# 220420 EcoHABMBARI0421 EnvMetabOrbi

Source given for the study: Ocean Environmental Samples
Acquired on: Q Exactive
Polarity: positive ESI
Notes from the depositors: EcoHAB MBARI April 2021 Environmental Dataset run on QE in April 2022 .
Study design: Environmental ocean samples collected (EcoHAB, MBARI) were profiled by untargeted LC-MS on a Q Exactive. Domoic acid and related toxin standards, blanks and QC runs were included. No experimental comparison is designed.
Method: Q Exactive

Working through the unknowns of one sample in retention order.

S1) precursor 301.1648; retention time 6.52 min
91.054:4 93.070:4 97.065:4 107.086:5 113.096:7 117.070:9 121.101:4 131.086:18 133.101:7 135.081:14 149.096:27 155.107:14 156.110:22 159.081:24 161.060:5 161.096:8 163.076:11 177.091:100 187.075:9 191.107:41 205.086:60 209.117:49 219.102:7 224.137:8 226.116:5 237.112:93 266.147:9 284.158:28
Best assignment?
C15H25O6+; most likely C15H24O6 as [M+H]+. No structure assigned.
Fragment ions: 91.054: C7H7+; 93.070: C7H9+; 97.065: C6H9O+; 107.086: C8H11+; 113.096: C7H13O+; 117.070: C9H9+; 131.086: C10H11+; 133.101: C10H13+; 135.081: C9H11O+; 149.096: C10H13O+; 155.107: C9H15O2+; 159.081: C11H11O+; 161.060: C10H9O2+; 161.096: C11H13O+; 163.076: C10H11O2+; 187.075: C12H11O2+; 191.107: C12H15O2+; 205.086: C12H13O3+ (C3H12O3 lost); 209.117: C12H17O3+ (C3H8O3 lost); 219.102: C13H15O3+ (C2H10O3 lost); 237.112: C13H17O4+ (C2H8O2 lost)

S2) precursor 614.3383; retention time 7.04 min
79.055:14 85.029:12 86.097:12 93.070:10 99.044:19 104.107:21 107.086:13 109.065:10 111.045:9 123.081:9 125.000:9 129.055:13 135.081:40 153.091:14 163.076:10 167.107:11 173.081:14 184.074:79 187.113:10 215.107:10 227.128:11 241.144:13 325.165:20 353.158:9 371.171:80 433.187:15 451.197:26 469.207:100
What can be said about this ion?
Small ions: 173.081 C8H13O4+, 167.107 C10H15O2+, 135.081 C9H11O+, 129.055 C6H9O3+, 123.081 C8H11O+, 109.065 C7H9O+, 107.086 C8H11+, 104.107 C5H14NO+, 99.044 C5H7O2+, 93.070 C7H9+, 86.097 C5H12N+, 85.029 C4H5O2+, 79.055 C6H7+. Often a marker: 104.107 (choline); isomers are possible.

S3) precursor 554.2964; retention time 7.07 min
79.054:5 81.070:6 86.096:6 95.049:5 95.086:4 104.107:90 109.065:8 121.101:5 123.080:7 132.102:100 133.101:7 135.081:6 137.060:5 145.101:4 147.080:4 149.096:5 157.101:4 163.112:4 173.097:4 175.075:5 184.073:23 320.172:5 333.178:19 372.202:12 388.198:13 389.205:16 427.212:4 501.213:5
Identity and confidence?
Candidate ion formulas, none certain: C28H44NO10+ (97% of fragment height). Under C28H44NO10+: fragments: 427.212 C25H31O6+, 388.198 C18H30NO8+, 372.202 C18H30NO7+, 320.172 C14H26NO7+, 175.075 C11H11O2+, 173.097 C12H13O+, 163.112 C11H15O+, 157.101 C12H13+, 149.096 C10H13O+, 147.080 C10H11O+, 145.101 C11H13+, 137.060 C8H9O2+, 135.081 C9H11O+, 133.101 C10H13+, 123.080 C8H11O+, 121.101 C9H13+, 109.065 C7H9O+, 95.086 C7H11+, 95.049 C6H7O+, 81.070 C6H9+, 79.054 C6H7+.

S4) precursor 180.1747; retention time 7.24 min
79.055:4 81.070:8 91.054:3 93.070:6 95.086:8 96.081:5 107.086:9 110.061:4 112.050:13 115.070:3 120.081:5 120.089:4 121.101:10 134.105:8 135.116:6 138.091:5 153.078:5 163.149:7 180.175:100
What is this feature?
The ion is C12H22N+.
Fragment ions: 79.055: C6H7+; 81.070: C6H9+ (C6H13N lost); 91.054: C7H7+ (C5H15N lost); 93.070: C7H9+ (C5H13N lost); 95.086: C7H11+ (C5H11N lost); 96.081: C6H10N+ (C6H12 lost); 107.086: C8H11+ (C4H11N lost); 121.101: C9H13+ (C3H9N lost); 135.116: C10H15+ (C2H7N lost); 163.149: C12H19+ (NH3 lost); 180.175: C12H22N+ precursor

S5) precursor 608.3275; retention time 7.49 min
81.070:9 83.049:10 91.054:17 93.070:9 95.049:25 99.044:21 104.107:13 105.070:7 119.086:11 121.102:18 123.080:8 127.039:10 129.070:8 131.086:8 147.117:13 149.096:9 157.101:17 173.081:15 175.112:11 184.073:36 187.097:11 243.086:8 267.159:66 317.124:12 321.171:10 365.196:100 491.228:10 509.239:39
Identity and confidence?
Small ions: 173.081 C8H13O4+, 157.101 C12H13+, 149.096 C10H13O+, 147.117 C11H15+, 131.086 C10H11+, 129.070 C10H9+, 127.039 C6H7O3+, 123.080 C8H11O+, 121.102 C9H13+, 119.086 C9H11+, 105.070 C8H9+, 104.107 C5H14NO+, 99.044 C5H7O2+, 95.049 C6H7O+, 93.070 C7H9+, 91.054 C7H7+, 83.049 C5H7O+, 81.070 C6H9+. Often a marker: 91.054 (benzyl or tropylium); isomers are possible.

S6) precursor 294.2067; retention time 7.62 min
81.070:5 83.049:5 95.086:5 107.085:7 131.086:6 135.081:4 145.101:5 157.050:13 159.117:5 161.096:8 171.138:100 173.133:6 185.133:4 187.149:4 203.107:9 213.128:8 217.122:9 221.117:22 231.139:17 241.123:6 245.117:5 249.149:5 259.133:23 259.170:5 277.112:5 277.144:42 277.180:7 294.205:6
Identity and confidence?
Tentative composition C17H28NO3+.
Fragment ions: 81.070: C6H9+; 83.049: C5H7O+; 95.086: C7H11+; 107.085: C8H11+; 131.086: C10H11+; 135.081: C9H11O+; 145.101: C11H13+; 159.117: C12H15+; 161.096: C11H13O+; 171.138: C10H19O2+; 173.133: C13H17+; 185.133: C14H17+; 187.149: C14H19+; 213.128: C15H17O+ (C2H11NO2 lost); 217.122: C14H17O2+ (C3H11NO lost); 221.117: C13H17O3+ (C4H11N lost); 231.139: C15H19O2+ (C2H9NO lost); 249.149: C15H21O3+ (C2H7N lost); 259.170: C17H23O2+ (H2O + NH3 lost); 277.180: C17H25O3+ (NH3 lost); 294.205: C17H28NO3+ precursor

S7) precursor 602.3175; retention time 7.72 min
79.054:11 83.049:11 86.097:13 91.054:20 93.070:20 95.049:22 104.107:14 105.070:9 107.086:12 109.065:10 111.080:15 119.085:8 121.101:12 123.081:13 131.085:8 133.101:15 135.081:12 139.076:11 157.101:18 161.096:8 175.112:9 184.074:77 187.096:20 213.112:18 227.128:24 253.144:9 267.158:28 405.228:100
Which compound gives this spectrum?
Candidate ion formulas, none certain: C29H48NO12+ (94% of fragment height). Under C29H48NO12+: peaks explained: 405.228 C23H33O6+, 267.158 C15H23O4+, 253.144 C14H21O4+, 227.128 C12H19O4+, 213.112 C11H17O4+, 187.096 C9H15O4+, 175.112 C12H15O+, 161.096 C11H13O+, 157.101 C12H13+, 139.076 C8H11O2+, 135.081 C9H11O+, 133.101 C10H13+, 131.085 C10H11+, 123.081 C8H11O+, 121.101 C9H13+, 119.085 C9H11+, 111.080 C7H11O+, 109.065 C7H9O+, 107.086 C8H11+, 105.070 C8H9+, 95.049 C6H7O+, 93.070 C7H9+, 91.054 C7H7+, 83.049 C5H7O+, 79.054 C6H7+.

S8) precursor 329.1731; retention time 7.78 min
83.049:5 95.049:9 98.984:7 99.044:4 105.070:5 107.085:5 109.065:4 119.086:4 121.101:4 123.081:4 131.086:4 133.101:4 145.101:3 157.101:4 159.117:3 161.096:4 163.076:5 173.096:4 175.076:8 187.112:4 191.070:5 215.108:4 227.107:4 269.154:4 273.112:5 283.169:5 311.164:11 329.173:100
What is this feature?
The ion is C18H26NaO4+. Another ion of the same compound would help confirm this.
Fragment ions: 83.049: C5H7O+; 95.049: C6H7O+; 99.044: C5H7O2+; 105.070: C8H9+; 107.085: C8H11+; 109.065: C7H9O+; 119.086: C9H11+; 121.101: C9H13+; 123.081: C8H11O+; 131.086: C10H11+; 133.101: C10H13+; 145.101: C11H13+; 157.101: C12H13+; 159.117: C12H15+; 161.096: C11H13O+; 163.076: C10H11O2+; 173.096: C12H13O+; 175.076: C11H11O2+; 187.112: C13H15O+; 191.070: C11H11O3+; 215.108: C14H15O2+; 227.107: C15H15O2+; 269.154: C18H21O2+ (H5NaO2 lost); 329.173: C18H26NaO4+ precursor

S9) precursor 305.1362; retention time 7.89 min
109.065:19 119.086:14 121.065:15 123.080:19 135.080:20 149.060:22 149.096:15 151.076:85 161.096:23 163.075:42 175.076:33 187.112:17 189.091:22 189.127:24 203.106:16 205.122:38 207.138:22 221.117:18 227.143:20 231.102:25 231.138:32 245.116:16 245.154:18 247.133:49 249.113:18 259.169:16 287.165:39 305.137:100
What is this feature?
C15H22NaO5+; most likely C15H22O5 as [M+Na]+. No structure assigned. Another ion of the same compound would help confirm this.
Fragment ions: 109.065: C7H9O+; 119.086: C9H11+; 121.065: C8H9O+; 123.080: C8H11O+; 135.080: C9H11O+; 149.060: C9H9O2+; 149.096: C10H13O+; 151.076: C9H11O2+; 161.096: C11H13O+; 163.075: C10H11O2+; 175.076: C11H11O2+; 187.112: C13H15O+; 189.091: C12H13O2+; 189.127: C13H17O+; 203.106: C13H15O2+; 205.122: C13H17O2+; 207.138: C13H19O2+ (C2H3NaO3 lost); 221.117: C13H17O3+ (C2H5NaO2 lost); 231.102: C14H15O3+ (CH7NaO2 lost); 231.138: C15H19O2+ (H3NaO3 lost); 245.116: C13H18NaO3+ (C2H4O2 lost); 247.133: C15H19O3+ (H3NaO2 lost); 249.113: C14H17O4+ (CH5NaO lost); 305.137: C15H22NaO5+ precursor

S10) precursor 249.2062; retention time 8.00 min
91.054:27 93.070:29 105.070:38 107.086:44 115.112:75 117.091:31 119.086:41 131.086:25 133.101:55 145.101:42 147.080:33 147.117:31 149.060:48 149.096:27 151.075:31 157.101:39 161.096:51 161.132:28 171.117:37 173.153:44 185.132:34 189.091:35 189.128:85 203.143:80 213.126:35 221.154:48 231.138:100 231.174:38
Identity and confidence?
The ion is C13H29O4+. This scan alone may not settle the call. Some main peaks are unassigned, so the spectrum may be mixed.

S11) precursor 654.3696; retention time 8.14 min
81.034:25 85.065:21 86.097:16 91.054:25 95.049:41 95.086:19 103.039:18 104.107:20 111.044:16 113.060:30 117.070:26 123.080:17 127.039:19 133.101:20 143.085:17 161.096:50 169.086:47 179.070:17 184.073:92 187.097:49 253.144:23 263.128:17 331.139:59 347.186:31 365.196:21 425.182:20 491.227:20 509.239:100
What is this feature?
Small ions: 169.086 C9H13O3+, 143.085 C11H11+, 133.101 C10H13+, 127.039 C6H7O3+, 123.080 C8H11O+, 117.070 C9H9+, 113.060 C6H9O2+, 111.044 C6H7O2+, 104.107 C5H14NO+, 103.039 C4H7O3+, 95.086 C7H11+, 95.049 C6H7O+, 91.054 C7H7+, 86.097 C5H12N+, 85.065 C5H9O+, 81.034 C5H5O+. Often a marker: 104.107 (choline), 91.054 (benzyl or tropylium); isomers are possible.

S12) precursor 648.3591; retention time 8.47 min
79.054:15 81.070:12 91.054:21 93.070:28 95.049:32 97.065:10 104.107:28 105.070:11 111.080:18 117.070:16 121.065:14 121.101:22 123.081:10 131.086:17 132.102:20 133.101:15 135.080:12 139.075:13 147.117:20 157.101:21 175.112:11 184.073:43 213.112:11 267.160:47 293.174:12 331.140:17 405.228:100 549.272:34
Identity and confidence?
Small ions: 157.101 C12H13+, 147.117 C11H15+, 135.080 C9H11O+, 133.101 C10H13+, 132.102 C6H14NO2+, 131.086 C10H11+, 123.081 C8H11O+, 121.101 C9H13+, 121.065 C8H9O+, 117.070 C9H9+, 111.080 C7H11O+, 105.070 C8H9+, 104.107 C5H14NO+, 97.065 C6H9O+, 95.049 C6H7O+, 93.070 C7H9+, 91.054 C7H7+, 81.070 C6H9+, 79.054 C6H7+. Often a marker: 104.107 (choline), 91.054 (benzyl or tropylium); isomers are possible.

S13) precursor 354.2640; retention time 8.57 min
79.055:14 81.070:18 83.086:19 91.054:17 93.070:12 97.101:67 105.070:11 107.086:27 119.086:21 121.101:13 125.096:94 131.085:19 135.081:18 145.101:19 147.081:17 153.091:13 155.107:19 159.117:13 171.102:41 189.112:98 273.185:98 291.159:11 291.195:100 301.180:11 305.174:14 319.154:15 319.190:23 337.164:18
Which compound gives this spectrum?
C20H36NO4+; most likely C20H32O4 as [M+NH4]+. No structure assigned.
Fragment ions: 79.055: C6H7+; 81.070: C6H9+; 83.086: C6H11+; 91.054: C7H7+; 93.070: C7H9+; 97.101: C7H13+; 105.070: C8H9+; 107.086: C8H11+; 119.086: C9H11+; 121.101: C9H13+; 125.096: C8H13O+; 131.085: C10H11+; 135.081: C9H11O+; 145.101: C11H13+; 147.081: C10H11O+; 153.091: C9H13O2+; 155.107: C9H15O2+; 159.117: C12H15+; 171.102: C9H15O3+; 189.112: C9H17O4+; 273.185: C18H25O2+ (C2H11NO2 lost); 291.195: C18H27O3+ (C2H9NO lost)

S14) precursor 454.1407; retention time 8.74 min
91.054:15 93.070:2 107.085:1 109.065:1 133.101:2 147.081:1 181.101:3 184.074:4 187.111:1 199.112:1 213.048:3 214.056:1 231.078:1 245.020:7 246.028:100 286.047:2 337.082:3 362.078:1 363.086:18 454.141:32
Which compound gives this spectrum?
Candidate ion formulas, none certain: C21H25N3NaO5S+ (100% of fragment height). Small ions: 91.054 C7H7+. Often a marker: 91.054 (benzyl or tropylium); isomers are possible.

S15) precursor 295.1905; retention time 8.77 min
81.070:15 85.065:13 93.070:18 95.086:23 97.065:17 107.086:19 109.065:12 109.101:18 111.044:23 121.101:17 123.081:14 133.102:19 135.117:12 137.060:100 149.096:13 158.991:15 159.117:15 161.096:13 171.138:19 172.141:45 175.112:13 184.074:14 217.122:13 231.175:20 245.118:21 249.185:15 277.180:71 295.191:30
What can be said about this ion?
C17H27O4+; most likely C17H26O4 as [M+H]+. No structure assigned.
Fragment ions: 81.070: C6H9+; 85.065: C5H9O+; 93.070: C7H9+; 95.086: C7H11+; 97.065: C6H9O+; 107.086: C8H11+; 109.065: C7H9O+; 109.101: C8H13+; 111.044: C6H7O2+; 121.101: C9H13+; 123.081: C8H11O+; 133.102: C10H13+; 135.117: C10H15+; 137.060: C8H9O2+; 149.096: C10H13O+; 159.117: C12H15+; 161.096: C11H13O+; 171.138: C10H19O2+; 175.112: C12H15O+; 184.074: C9H12O4+•; 217.122: C14H17O2+ (C3H10O2 lost); 231.175: C16H23O+ (CH2O2 + H2O lost); 249.185: C16H25O2+ (CH2O2 lost); 277.180: C17H25O3+ (H2O lost); 295.191: C17H27O4+ precursor
